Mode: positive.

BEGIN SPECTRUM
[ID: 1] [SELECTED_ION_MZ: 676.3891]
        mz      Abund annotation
   67.0550        300    C5H7+
   79.0548        229    C6H7+
   81.0341        296   C5H5O+
   81.0705        412    C6H9+
   93.0703        279    C7H9+
  211.1326        274 C12H19O3+
  269.1744        399 C15H25O4+
  285.1691        277 C15H25O5+
  461.2892        261
  479.3001        999 C27H43O7+
END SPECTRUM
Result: Ion C33H58NO13+, likely [M+NH4]+ of C33H54O13; structure open. Estimated probability 0.83. Energy setting: 27.5.

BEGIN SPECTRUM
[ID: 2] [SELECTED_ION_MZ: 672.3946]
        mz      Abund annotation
   67.0550        279    C5H7+
   79.0548        265    C6H7+
   81.0705        312    C6H9+
   91.0547        189    C7H7+
   93.0703        297    C7H9+
  105.0702        118    C8H9+
  107.0858        124   C8H11+
  269.1746        184 C15H25O4+
  281.1746        192 C16H25O4+
  475.3053        999 C28H43O6+
END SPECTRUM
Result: Ion C34H58NO12+, likely [M+NH4]+ of C34H54O12; structure open. Estimated probability 0.87. Energy setting: 27.5.

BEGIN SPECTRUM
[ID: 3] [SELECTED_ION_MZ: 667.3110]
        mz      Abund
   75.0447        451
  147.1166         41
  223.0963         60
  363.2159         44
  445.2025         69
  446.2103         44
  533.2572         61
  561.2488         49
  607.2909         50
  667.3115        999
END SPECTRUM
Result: Mass differences fit C2H4O2 to 607.2909. Small ions: 147.1166 C11H15+, 75.0447 C3H7O2+. Formula: undetermined. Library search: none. Energy setting: 27.5.

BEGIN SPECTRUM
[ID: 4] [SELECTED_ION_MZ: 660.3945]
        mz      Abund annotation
   67.0549        320    C5H7+
   69.0706        103    C5H9+
   79.0548        160    C6H7+
   81.0704        400    C6H9+
   93.0703        279    C7H9+
  107.0857        165   C8H11+
  121.1013        103   C9H13+
  149.1323        201  C11H17+
  269.1743        502 C15H25O4+
  463.3049        999 C27H43O6+
END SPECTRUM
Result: Ion C33H58NO12+, likely [M+NH4]+ of C33H54O12; structure open. Estimated probability 0.81. Energy setting: 27.5.

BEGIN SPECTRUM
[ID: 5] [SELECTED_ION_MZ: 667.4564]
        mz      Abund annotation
   69.0706        606    C5H9+
   81.0705        825    C6H9+
   93.0703        390    C7H9+
   95.0860        398   C7H11+
  107.0859        363   C8H11+
  109.1014        517   C8H13+
  121.1013        321   C9H13+
  165.0545        449  C9H9O3+
  205.0857        729 C12H13O3+
  223.0962        999 C12H15O4+
END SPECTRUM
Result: Tentative composition C41H63O7+. Estimated probability 0.63. Energy setting: 27.5.

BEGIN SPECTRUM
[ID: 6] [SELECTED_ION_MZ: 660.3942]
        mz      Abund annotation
   67.0549        275    C5H7+
   69.0706         99    C5H9+
   79.0548        153    C6H7+
   81.0704        365    C6H9+
   91.0547         96    C7H7+
   93.0703        264    C7H9+
  107.0858        155   C8H11+
  149.1324        133  C11H17+
  269.1744        399 C15H25O4+
  463.3049        999 C27H43O6+
END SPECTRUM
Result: Ion C33H58NO12+, likely [M+NH4]+ of C33H54O12; structure open. Estimated probability 0.81. Energy setting: 27.5.

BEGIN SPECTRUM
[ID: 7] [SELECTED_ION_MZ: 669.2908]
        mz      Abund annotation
  407.2255         54
  433.2078         43 C21H29N4O6+
  435.2181         85
  449.1962         58
  463.2121         48
  521.2576        101 C34H35NO4+•
  549.2495        236
  581.2778         48 C34H37N4O5+
  609.2704        163 C35H37N4O6+
  669.2912        999 C37H41N4O8+ (precursor)
END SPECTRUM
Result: Tentative composition C37H41N4O8+. Estimated probability 0.70. Energy setting: 27.5.

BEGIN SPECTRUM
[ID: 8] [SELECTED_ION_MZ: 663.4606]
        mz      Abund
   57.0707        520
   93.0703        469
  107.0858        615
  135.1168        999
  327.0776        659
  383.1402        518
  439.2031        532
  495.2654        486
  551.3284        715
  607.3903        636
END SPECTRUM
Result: Small ions: 135.1168 C10H15+, 107.0858 C8H11+, 93.0703 C7H9+. Formula: undetermined. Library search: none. Energy setting: 27.5.

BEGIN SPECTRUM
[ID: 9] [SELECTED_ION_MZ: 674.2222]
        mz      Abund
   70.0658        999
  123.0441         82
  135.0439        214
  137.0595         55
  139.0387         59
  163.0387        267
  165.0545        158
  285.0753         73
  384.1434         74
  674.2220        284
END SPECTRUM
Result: Formula candidates: C36H36NO12+ (score 0.53, explains 100%). If C36H36NO12+: peaks explained: 384.1434 C21H22NO6+, 285.0753 C16H13O5+, 165.0545 C9H9O3+, 163.0387 C9H7O3+, 139.0387 C7H7O3+, 137.0595 C8H9O2+, 135.0439 C8H7O2+, 123.0441 C7H7O2+, 70.0658 C4H8N+. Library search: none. Energy setting: 27.5.

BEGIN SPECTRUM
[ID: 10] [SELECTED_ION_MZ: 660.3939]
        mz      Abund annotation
   67.0549        334    C5H7+
   79.0548        182    C6H7+
   81.0704        451    C6H9+
   91.0546        110    C7H7+
   93.0703        301    C7H9+
   95.0860        115   C7H11+
  107.0858        181   C8H11+
  149.1324        145  C11H17+
  269.1744        441 C15H25O4+
  463.3051        999 C27H43O6+
END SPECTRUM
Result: Ion C33H58NO12+, likely [M+NH4]+ of C33H54O12; structure open. Estimated probability 0.81. Energy setting: 27.5.

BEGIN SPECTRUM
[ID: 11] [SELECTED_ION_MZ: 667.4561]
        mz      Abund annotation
   93.0703        621    C7H9+
   95.0859        387   C7H11+
  107.0858        859   C8H11+
  121.1013        345   C9H13+
  135.1167        999  C10H15+
  165.0545        499  C9H9O3+
  205.0857        762 C12H13O3+
  219.1741        967 C15H23O+
  223.0962        842 C12H15O4+
  345.2059        369 C21H29O4+
END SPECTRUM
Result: Tentative composition C41H63O7+. Estimated probability 0.81. Energy setting: 27.5.

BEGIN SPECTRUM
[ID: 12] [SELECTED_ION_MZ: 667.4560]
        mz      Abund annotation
   69.0706        410    C5H9+
   81.0704        279    C6H9+
   93.0703        321    C7H9+
  105.0701        343    C8H9+
  109.1014        330   C8H13+
  165.0545        299  C9H9O3+
  205.0857        786 C12H13O3+
  223.0962        999 C12H15O4+
  345.2054        487 C21H29O4+
  363.2160        887 C21H31O5+
END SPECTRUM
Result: Tentative composition C41H63O7+. Estimated probability 0.63. Energy setting: 27.5.

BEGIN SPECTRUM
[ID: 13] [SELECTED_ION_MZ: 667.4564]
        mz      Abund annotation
   93.0703        324    C7H9+
  105.0702        270    C8H9+
  107.0858        309   C8H11+
  123.1169        305   C9H15+
  135.1168        307  C10H15+
  165.0546        519  C9H9O3+
  205.0858        663 C12H13O3+
  223.0962        999 C12H15O4+
  305.1743        475 C18H25O4+
  363.2160        437 C21H31O5+
END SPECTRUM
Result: Tentative composition C41H63O7+. Estimated probability 0.63. Energy setting: 27.5.

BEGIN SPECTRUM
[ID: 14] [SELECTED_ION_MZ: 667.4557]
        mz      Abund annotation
   69.0706        309    C5H9+
  105.0702        604    C8H9+
  109.1014        393   C8H13+
  119.0856        422   C9H11+
  147.1166        999  C11H15+
  203.1792        964  C15H23+
  205.0857        467 C12H13O3+
  223.0962        574 C12H15O4+
  345.2055        402 C21H29O4+
  363.2162        373 C21H31O5+
END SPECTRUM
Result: Tentative composition C41H63O7+. Estimated probability 0.63. Energy setting: 27.5.

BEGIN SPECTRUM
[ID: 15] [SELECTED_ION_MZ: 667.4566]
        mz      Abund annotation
   81.0704        390    C6H9+
  107.0858        339   C8H11+
  123.1169        634   C9H15+
  135.1169        315  C10H15+
  153.0544        458  C8H9O3+
  165.0546        729  C9H9O3+
  205.0858        800 C12H13O3+
  223.0962        999 C12H15O4+
  305.1745        335 C18H25O4+
  359.2937        355 C24H39O2+
END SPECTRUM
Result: Tentative composition C41H63O7+. Estimated probability 0.63. Energy setting: 27.5.

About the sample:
Organism listed for the study: Hypericum longistylum
Mass spectrometer: Q Exactive
Project: Reference metabolome of Hypericum longistylum, several tissues, redundant spectra removed
